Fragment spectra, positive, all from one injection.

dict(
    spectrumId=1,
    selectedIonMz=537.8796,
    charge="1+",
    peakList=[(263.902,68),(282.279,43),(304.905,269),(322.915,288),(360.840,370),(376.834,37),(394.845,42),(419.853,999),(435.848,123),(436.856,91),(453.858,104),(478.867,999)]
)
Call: Reads as inorganic or metal-containing ion. Eluted at 24.3 min.

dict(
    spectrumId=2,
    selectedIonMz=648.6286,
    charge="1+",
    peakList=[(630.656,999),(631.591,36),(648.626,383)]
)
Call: Reads as inorganic or metal-containing ion. Eluted at 24.5 min.

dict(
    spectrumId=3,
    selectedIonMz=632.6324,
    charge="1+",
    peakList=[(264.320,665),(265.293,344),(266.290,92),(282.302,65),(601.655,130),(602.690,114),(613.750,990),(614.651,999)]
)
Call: Reads as inorganic or metal-containing ion. Eluted at 24.5 min.

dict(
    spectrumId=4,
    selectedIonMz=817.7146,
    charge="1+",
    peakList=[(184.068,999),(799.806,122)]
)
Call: Composition C47H98N2O6P+; not identified further. Eluted at 24.5 min.

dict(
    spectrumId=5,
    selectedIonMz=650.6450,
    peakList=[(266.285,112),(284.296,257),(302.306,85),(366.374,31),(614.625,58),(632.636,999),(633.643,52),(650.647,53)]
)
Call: A weak lead: Cer 42:1;O2, C42H83NO3, [M+H]+. Eluted at 24.7 min.
Peaks:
- 266.285 C18H36N+
- 284.296 C18H38NO+
- 302.306 C18H40NO2+
- 614.625 C42H80NO+
- 632.636 C42H82NO2+
- 650.647 C42H84NO3+ precursor

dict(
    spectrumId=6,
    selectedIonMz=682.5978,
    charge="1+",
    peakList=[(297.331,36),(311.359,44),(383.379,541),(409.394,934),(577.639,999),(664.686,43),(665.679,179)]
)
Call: Ion formula probably C41H80NO6+. This scan alone may not settle the call. Eluted at 24.8 min.

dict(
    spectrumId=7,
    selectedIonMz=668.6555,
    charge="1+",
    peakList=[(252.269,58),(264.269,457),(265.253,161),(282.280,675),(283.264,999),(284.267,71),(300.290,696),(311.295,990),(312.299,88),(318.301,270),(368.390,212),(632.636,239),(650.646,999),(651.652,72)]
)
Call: Probably Cer 42:0;O3, C42H85NO4, as [M+H]+. Eluted at 24.8 min.
Peaks:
- 252.269 C17H34N+
- 264.269 C18H34N+
- 265.253 C18H33O+
- 282.280 C18H36NO+
- 283.264 C18H35O2+
- 300.290 C18H38NO2+
- 311.295 C20H39O2+
- 318.301 C18H40NO3+
- 368.390 C24H50NO+
- 632.636 C42H82NO2+
- 650.646 C42H84NO3+

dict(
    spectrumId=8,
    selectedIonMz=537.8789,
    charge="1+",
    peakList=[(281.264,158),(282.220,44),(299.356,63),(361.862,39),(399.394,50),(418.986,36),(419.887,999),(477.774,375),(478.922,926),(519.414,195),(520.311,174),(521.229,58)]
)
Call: Reads as inorganic or metal-containing ion. Eluted at 24.9 min.

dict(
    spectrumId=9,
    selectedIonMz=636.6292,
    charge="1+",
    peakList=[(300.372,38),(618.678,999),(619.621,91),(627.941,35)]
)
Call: Composition C41H82NO3+; not identified further. This scan alone may not settle the call. Much of the strong signal is not assigned to this ion. Eluted at 24.9 min.

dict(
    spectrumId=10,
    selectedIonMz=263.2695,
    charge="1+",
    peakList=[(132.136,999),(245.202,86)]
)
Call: Ion formula probably C14H35N2O2+. This scan alone may not settle the call. Much of the strong signal is not assigned to this ion. Eluted at 25.0 min.

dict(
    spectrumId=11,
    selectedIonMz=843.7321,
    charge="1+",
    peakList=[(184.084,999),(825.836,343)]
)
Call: Probably SM 44:1;O2, C49H99N2O6P, as [M+H]+. This scan alone may not settle the call. Eluted at 25.1 min.
Peaks:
- 184.084 C8H12N2O3+•

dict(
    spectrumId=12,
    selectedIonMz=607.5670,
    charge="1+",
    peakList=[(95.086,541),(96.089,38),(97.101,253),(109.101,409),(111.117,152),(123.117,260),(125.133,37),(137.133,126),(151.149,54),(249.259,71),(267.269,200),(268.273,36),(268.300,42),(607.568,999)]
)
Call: Composition C39H75O4+; not identified further. Class: Glycerolipids. Eluted at 25.1 min.
Peaks:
- 95.086 C7H11+
- 97.101 C7H13+
- 109.101 C8H13+
- 111.117 C8H15+
- 123.117 C9H15+
- 125.133 C9H17+
- 137.133 C10H17+
- 151.149 C11H19+
- 249.259 C18H33+
- 267.269 C18H35O+
- 607.568 C39H75O4+ precursor

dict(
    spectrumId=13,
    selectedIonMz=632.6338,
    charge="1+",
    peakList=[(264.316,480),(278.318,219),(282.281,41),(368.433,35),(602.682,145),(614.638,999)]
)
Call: Reads as inorganic or metal-containing ion. Eluted at 25.2 min.

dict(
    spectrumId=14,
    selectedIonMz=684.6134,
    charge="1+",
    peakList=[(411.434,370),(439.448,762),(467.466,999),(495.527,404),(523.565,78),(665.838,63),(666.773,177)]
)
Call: Composition C41H82NO6+; not identified further. This scan alone may not settle the call. Eluted at 25.2 min.

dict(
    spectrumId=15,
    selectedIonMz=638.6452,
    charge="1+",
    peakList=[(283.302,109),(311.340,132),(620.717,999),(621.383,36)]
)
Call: Composition C41H84NO3+; not identified further. This scan alone may not settle the call. Much of the strong signal is not assigned to this ion. Eluted at 25.3 min.

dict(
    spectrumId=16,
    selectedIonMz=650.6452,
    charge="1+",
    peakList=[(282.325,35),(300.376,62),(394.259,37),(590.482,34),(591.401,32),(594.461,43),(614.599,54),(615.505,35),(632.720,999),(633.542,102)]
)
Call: Composition C42H84NO3+; not identified further. This scan alone may not settle the call. Eluted at 25.5 min.

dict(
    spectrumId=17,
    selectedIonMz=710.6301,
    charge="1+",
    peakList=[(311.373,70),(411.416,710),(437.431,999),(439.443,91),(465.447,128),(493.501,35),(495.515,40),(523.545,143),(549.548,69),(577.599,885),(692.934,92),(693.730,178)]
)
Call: Ion formula probably C43H84NO6+. This scan alone may not settle the call. Eluted at 25.5 min.

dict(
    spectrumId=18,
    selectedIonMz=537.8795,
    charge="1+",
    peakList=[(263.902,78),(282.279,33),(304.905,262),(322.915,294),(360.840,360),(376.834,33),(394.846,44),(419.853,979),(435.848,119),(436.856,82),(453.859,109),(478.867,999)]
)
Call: Reads as inorganic or metal-containing ion. Eluted at 25.6 min.

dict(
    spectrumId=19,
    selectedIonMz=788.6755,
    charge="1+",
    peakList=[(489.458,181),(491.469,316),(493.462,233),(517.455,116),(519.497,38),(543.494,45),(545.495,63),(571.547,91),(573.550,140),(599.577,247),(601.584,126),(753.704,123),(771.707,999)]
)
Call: Composition C49H90NO6+; not identified further. This scan alone may not settle the call. Eluted at 25.6 min.

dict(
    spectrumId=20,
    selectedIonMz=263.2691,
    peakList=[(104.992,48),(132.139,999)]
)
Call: Ion formula probably C14H35N2O2+. Eluted at 25.6 min.
Peaks:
- 132.139 C7H18NO+

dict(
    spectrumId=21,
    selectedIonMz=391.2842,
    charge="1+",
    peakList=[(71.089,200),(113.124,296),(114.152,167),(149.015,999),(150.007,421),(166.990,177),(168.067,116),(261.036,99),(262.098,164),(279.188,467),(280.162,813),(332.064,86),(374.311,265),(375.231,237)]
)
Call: Composition C24H39O4+; not identified further. This scan alone may not settle the call. Much of the strong signal is not assigned to this ion. Eluted at 25.7 min.

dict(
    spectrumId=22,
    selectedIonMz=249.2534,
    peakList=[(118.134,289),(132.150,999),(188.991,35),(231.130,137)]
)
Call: No confident formula. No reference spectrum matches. Eluted at 25.7 min.

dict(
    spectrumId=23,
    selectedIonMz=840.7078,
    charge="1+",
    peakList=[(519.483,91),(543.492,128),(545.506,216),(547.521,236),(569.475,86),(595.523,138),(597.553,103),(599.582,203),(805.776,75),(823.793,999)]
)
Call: Ion formula probably C53H94NO6+. This scan alone may not settle the call. Much of the strong signal is not assigned to this ion. Eluted at 25.9 min.

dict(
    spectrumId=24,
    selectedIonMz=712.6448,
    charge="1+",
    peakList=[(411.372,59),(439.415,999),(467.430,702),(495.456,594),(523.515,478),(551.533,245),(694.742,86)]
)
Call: Ion formula probably C43H86NO6+. Eluted at 26.0 min.

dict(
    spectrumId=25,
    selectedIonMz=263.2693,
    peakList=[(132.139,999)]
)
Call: Ion formula probably C14H35N2O2+. Eluted at 26.0 min.
Peaks:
- 132.139 C7H18NO+

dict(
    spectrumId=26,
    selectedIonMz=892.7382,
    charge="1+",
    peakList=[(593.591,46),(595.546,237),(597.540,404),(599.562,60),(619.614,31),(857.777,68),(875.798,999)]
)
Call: Ion formula probably C57H98NO6+. Much of the strong signal is not assigned to this ion. Eluted at 26.0 min.

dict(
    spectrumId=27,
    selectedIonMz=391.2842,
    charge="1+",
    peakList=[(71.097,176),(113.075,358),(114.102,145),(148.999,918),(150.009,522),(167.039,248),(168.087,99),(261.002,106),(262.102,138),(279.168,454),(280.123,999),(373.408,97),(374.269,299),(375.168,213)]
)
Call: Ion formula probably C24H39O4+. Much of the strong signal is not assigned to this ion. Eluted at 26.1 min.

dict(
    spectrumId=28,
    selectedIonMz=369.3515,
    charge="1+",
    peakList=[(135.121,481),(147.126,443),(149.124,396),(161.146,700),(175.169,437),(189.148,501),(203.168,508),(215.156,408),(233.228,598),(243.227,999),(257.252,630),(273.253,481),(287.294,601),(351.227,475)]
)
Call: Composition C27H45+; not identified further. This scan alone may not settle the call. Much of the strong signal is not assigned to this ion. Eluted at 26.1 min.

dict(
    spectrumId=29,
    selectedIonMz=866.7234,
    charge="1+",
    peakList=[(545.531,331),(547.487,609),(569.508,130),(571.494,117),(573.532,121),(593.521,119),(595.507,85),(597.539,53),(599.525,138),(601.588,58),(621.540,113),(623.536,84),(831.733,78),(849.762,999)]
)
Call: Ion formula probably C55H96NO6+. Eluted at 26.2 min.

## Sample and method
Instrument: LTQ Velos ETD
Study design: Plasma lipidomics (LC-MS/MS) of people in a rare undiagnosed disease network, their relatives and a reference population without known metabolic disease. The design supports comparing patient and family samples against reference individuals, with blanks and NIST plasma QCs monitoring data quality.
Run type: pooled QC
Method: LC-MS/MS lipidomics positive mode
Dataset: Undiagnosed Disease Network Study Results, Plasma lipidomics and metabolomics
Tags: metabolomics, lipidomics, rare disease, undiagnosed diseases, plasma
